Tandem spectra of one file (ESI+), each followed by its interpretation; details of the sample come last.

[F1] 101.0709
59.0608 100 "C2H7N2+ loss of C2H2O"; 60.0448 10 "C2H6NO+ loss of C2H3N"; 101.0709 4 "C4H9N2O+ precursor"
Call: Likely formula C4H8N2O ([M+H]+, ion C4H9N2O+). Likely class: Carboxylic acids and derivatives. Observed at 627 s.
Possible structures for C4H8N2O [M+H]+ (probability): N-(1-aminoethylidene)acetamide, CC(=O)N=C(C)N 0.18 | N-(methyliminomethyl)acetamide, CN=CNC(C)=O 0.05 | other 0.77

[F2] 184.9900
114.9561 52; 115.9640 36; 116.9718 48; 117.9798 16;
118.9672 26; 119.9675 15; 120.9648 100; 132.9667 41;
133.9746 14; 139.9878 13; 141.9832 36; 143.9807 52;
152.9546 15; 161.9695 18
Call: Reads as inorganic or metal-containing ion. Observed at 631 s.

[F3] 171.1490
55.0546 4 "C4H7+"; 57.0702 6 "C4H9+"; 72.0446 63 "C3H6NO+ loss of C6H13N"; 83.0856 13 "C6H11+ loss of C3H8N2O";
89.0709 83 "C3H9N2O+ loss of C6H10"; 116.9720 6; 130.0612 9; 130.1589 26;
139.9873 4; 171.1490 100 "C9H19N2O+ precursor"
Call: [M+H]+ of C9H18N2O; best candidate, uncertain: 3-Cyclohexyl-1,1-dimethylurea, CN(C)C(=O)NC1CCCCC1. Observed at 631 s.
Possible structures for C9H18N2O [M+H]+ (probability): 3-Cyclohexyl-1,1-dimethylurea, CN(C)C(=O)NC1CCCCC1 0.54 | other 0.46

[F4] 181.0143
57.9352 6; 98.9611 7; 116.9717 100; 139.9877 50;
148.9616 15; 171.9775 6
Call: Reads as inorganic or metal-containing ion. Observed at 632 s.

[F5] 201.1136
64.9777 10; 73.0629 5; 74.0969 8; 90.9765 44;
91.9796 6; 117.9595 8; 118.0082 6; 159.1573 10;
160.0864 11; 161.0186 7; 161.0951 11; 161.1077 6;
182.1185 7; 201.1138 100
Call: Tentative composition C11H13N4+. This spectrum alone may not be enough to confirm it. Observed at 633 s.

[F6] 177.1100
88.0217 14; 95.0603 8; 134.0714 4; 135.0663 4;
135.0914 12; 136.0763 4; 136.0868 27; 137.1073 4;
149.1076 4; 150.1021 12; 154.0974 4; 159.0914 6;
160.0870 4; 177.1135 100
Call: No annotation. Observed at 633 s.

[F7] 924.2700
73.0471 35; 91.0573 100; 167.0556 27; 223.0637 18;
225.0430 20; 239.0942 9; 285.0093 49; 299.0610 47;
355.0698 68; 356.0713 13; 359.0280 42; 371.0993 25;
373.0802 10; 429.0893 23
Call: Reads as siloxane background ion. Observed at 633 s.

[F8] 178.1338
88.0215 26; 109.0759 9 "C6H9N2+ loss of C4H7N"; 119.0492 10; 124.0866 5 "C6H10N3+ loss of C4H6";
136.0868 26 "C7H10N3+ loss of C3H6"; 137.0709 15; 137.0816 8; 137.1070 23 "C8H13N2+ loss of C2H3N";
138.0915 5; 138.1024 9 "C7H12N3+ loss of C3H4"; 150.1028 11 "C8H12N3+ loss of C2H4"; 161.0705 8;
161.1072 19 "C10H13N2+ loss of NH3"; 178.1343 100 "C10H16N3+ precursor"
Call: Tentative composition C10H16N3+. Observed at 634 s.

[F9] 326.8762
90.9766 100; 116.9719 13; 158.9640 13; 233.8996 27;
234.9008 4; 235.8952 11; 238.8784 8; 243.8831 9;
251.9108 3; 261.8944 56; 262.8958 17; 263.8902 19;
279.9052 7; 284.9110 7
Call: Reads as inorganic or metal-containing ion. Observed at 635 s.

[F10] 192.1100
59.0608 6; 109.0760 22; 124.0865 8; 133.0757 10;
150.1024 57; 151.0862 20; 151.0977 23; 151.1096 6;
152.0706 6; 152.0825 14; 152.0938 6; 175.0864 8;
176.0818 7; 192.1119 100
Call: Ranked ion formulas (unconfirmed): C8H15N3NaO+, score 0.10. Observed at 636 s.

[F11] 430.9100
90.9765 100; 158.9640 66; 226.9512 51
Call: Reads as inorganic or metal-containing ion. Observed at 637 s.

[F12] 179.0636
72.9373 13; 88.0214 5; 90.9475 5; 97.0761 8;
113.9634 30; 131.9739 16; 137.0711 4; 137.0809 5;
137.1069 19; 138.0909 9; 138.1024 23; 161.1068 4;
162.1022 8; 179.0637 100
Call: No confident match or formula. Observed at 637 s.

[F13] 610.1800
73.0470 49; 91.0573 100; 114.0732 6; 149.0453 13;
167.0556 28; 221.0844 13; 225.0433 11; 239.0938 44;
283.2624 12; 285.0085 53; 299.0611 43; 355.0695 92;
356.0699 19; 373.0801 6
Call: Reads as siloxane background ion. Observed at 640 s.

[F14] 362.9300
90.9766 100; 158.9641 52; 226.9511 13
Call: Probably not a sample metabolite as such: salt cluster ion, C2H9O10SNa6+. Observed at 641 s.

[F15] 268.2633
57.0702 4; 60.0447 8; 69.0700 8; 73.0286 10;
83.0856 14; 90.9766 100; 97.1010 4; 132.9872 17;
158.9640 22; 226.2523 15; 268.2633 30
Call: Tentative composition C17H34NO+. This spectrum alone may not be enough to confirm it. Some main peaks are unassigned, so the spectrum may be mixed. Observed at 641 s.

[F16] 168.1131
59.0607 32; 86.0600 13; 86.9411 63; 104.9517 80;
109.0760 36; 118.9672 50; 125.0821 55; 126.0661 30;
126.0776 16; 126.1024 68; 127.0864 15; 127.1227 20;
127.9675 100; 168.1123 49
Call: The ion is C8H14N3O+. Another ion of the same compound would help confirm this. Observed at 641 s.

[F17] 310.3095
57.0702 13 "C4H9+"; 60.0448 16 "C2H6NO+"; 64.9778 15; 69.0701 12 "C5H9+";
71.0856 12 "C5H11+"; 83.0855 33 "C6H11+"; 85.1015 8 "C6H13+"; 90.9764 28;
97.1012 12 "C7H13+"; 119.9222 7; 175.0346 17; 238.0858 17;
268.2989 32 "C18H38N+ loss of C2H2O"; 310.3102 100 "C20H40NO+ precursor"
Call: Tentatively N-[(Z)-octadec-9-enyl]acetamide, CCCCCCCCC=CCCCCCCCCNC(C)=O or a related isomer (C20H39NO, [M+H]+). Observed at 642 s.
Possible structures for C20H39NO [M+H]+ (probability): N-[(Z)-octadec-9-enyl]acetamide, CCCCCCCCC=CCCCCCCCCNC(C)=O 0.55 | other 0.45

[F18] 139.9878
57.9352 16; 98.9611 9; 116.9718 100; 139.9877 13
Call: Probably not a sample metabolite as such: nickel adduct ion, NiC4H6N2+. Observed at 643 s.

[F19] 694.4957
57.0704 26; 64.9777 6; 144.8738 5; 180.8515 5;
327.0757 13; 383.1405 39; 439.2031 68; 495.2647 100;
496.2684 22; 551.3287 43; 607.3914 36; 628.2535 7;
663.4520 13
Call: Losses from the precursor: CH5N to 663.4520. Ranked ion formulas (unconfirmed): C36H74NO7P2+, score 0.25. Observed at 646 s.

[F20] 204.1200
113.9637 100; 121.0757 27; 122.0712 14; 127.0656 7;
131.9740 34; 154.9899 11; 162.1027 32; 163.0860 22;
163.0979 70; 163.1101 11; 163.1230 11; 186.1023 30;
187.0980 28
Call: No confident match or formula. Observed at 647 s.

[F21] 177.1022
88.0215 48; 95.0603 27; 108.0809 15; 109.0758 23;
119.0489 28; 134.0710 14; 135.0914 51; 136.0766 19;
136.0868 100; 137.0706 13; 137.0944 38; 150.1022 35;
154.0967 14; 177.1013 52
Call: Tentative composition C10H13N2O+. This spectrum alone may not be enough to confirm it. Observed at 648 s.

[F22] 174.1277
57.0702 2 "C4H9+"; 106.0649 3 "C7H8N+ loss of C5H8"; 118.0647 2 "C8H8N+ loss of C4H8"; 118.9671 4;
132.0807 17 "C9H10N+ loss of C3H6"; 133.0757 5; 134.0706 2; 145.0885 2 "C10H11N+•";
148.0862 4; 157.0760 2; 158.0705 8; 158.0961 2 "C11H12N+ loss of CH4";
159.1039 7 "C11H13N+•"; 174.1274 100 "C12H16N+ precursor"
Call: [M+H]+ of C12H15N; best candidate, uncertain: 2,2,4-Trimethyl-1,2-dihydroquinoline, CC1=CC(C)(C)Nc2ccccc21. Observed at 649 s.
Possible structures for C12H15N [M+H]+ (probability): 2,2,4-Trimethyl-1,2-dihydroquinoline, CC1=CC(C)(C)Nc2ccccc21 0.61 | other 0.39

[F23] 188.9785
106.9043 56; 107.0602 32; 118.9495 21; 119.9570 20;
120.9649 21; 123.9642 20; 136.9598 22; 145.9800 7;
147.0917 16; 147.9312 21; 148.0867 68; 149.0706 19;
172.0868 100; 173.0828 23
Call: Unknown. Observed at 650 s.

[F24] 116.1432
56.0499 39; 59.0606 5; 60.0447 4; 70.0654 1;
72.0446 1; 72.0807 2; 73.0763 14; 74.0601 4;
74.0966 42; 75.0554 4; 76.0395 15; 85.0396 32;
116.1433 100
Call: Likely formula C7H17N ([M+H]+, ion C7H18N+). Observed at 651 s.

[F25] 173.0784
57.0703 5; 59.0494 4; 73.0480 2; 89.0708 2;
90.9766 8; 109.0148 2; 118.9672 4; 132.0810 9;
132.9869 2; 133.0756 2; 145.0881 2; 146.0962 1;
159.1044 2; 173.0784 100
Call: Tentative composition C6H14NaO4+. Observed at 651 s.

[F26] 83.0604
55.0547 1; 56.0499 12 "C3H6N+ loss of HCN"; 83.0604 100 "C4H7N2+ precursor"
Call: Likely formula C4H6N2 ([M+H]+, ion C4H7N2+). Likely class: Azoles. A better scan would help confirm this. Observed at 653 s.
Possible structures for C4H6N2 [M+H]+ (probability): Fomepizole, Cc1cn[nH]c1 0.47 | 4-methylimidazole, Cc1cnc[nH]1 0.05 | N-methylpyrazole, Cn1cccn1 0.03 | other 0.45

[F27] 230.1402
58.0656 4 "C3H8N+"; 90.9099 4; 118.9491 7; 147.0918 7 "C9H11N2+ loss of C3H5N3";
148.0869 15 "C8H10N3+ loss of C4H6N2"; 149.0706 7 "C6H7N5+•"; 165.9627 20; 189.1140 8 "C10H13N4+ loss of C2H3N";
230.1416 100 "C12H16N5+ precursor"
Call: Tentative composition C12H16N5+. A better scan would help confirm this. Observed at 655 s.

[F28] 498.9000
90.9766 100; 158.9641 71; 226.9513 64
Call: Probably not a sample metabolite as such: salt cluster ion, C7H3O10F6Na6+. Observed at 656 s.

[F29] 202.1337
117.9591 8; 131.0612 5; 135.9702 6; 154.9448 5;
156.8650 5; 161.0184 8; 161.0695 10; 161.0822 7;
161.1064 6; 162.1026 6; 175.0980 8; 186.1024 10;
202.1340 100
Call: The ion is C12H16N3+. A better scan would help confirm this. Observed at 657 s.

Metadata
Mass spectrometer: Q Exactive
Study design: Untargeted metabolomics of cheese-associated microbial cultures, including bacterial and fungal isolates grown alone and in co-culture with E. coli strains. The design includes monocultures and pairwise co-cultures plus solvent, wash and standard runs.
Run type: blank
Method: C18 RP-UHPLC positive, Q Exactive
Project: cheese cultures - Jan 2018
Tags: cheese, bacteria, fungi, untargeted
